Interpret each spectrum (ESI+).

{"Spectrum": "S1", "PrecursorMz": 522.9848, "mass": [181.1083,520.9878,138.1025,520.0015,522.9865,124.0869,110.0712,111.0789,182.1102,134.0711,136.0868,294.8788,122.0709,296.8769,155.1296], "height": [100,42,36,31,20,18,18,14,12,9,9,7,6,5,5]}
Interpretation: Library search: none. No formula scored well. Fragments with one fitting formula: 155.1296 C7H15N4+, 138.1025 C7H12N3+, 136.0868 C7H10N3+, 134.0711 C7H8N3+, 124.0869 C6H10N3+, 122.0709 C6H8N3+, 110.0712 C5H8N3+. Possible markers: 110.0712 (histidine immonium). It comes off at 362 s.

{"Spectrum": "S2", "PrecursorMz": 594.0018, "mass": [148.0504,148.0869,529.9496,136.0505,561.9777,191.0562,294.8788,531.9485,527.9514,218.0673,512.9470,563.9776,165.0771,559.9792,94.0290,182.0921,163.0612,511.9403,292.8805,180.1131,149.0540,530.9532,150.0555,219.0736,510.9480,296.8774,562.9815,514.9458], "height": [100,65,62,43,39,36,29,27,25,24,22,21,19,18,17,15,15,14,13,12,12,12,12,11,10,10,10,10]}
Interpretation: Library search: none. No formula scored well. Neutral losses: CH4O to 561.9777. Fragments with one fitting formula: 148.0869 C8H10N3+, 94.0290 C5H4NO+. It comes off at 363 s.

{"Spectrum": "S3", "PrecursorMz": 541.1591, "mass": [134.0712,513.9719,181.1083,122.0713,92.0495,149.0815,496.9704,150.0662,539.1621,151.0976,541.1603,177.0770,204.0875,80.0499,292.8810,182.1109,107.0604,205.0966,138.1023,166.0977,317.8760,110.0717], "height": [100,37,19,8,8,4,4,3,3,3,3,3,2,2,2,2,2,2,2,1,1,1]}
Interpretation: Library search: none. No formula scored well. Fragments with one fitting formula: 134.0712 C7H8N3+, 122.0713 C6H8N3+, 92.0495 C6H6N+. It comes off at 368 s.

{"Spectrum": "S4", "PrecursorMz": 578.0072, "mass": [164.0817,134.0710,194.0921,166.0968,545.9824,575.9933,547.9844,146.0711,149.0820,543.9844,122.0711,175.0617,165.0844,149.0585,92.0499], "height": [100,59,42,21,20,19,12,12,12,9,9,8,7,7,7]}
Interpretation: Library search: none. No formula scored well. Neutral losses: CH4O to 545.9824. Fragments with one fitting formula: 146.0711 C8H8N3+, 134.0710 C7H8N3+, 122.0711 C6H8N3+, 92.0499 C6H6N+. It comes off at 377 s.

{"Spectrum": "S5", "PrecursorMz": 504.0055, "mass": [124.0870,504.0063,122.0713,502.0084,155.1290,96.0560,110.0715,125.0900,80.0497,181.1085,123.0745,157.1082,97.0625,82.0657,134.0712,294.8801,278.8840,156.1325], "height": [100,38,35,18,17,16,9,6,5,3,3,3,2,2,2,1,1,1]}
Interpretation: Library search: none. No formula scored well. Fragments with one fitting formula: 155.1290 C7H15N4+, 124.0870 C6H10N3+, 122.0713 C6H8N3+, 110.0715 C5H8N3+, 96.0560 C4H6N3+. It comes off at 381 s.

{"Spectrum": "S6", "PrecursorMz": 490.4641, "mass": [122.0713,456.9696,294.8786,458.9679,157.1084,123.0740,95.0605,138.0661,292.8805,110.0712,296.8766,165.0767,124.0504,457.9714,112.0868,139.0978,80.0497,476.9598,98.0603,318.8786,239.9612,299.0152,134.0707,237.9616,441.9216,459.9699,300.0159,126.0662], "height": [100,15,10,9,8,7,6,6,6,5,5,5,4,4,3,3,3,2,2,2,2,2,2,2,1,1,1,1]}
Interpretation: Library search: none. No formula scored well. Fragments with one fitting formula: 157.1084 C6H13N4O+, 138.0661 C6H8N3O+, 122.0713 C6H8N3+, 110.0712 C5H8N3+, 95.0605 C5H7N2+. It comes off at 397 s.

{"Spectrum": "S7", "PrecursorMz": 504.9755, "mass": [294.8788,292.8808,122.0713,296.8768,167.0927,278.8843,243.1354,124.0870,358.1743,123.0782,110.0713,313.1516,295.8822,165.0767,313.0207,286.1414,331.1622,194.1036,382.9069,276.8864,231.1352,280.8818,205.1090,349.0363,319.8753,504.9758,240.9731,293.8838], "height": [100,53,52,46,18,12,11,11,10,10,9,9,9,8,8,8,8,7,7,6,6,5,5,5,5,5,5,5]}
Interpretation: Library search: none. No formula scored well. Fragments with one fitting formula: 124.0870 C6H10N3+, 122.0713 C6H8N3+, 110.0713 C5H8N3+. It comes off at 401 s.

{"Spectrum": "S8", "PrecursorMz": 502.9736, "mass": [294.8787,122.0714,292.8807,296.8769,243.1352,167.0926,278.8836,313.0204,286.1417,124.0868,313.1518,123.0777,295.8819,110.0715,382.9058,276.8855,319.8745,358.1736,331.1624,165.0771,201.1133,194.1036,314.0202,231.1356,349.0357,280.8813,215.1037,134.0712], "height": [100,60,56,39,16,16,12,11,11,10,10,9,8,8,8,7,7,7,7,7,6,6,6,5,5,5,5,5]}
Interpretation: Tentative composition C16H18Br2N5O4+. What was isolated is the M+1 isotope of that ion. Estimated probability 0.59. It comes off at 401 s.

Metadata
Species: Aplysina (sponge)
Sample: extract: dichloromethane-methanol (1:1); setting: Florida Keys; method: C18 reversed phase, positive ESI, Bruker ImpactII Qq-TOF; material: frozen sponge tissue
Dataset: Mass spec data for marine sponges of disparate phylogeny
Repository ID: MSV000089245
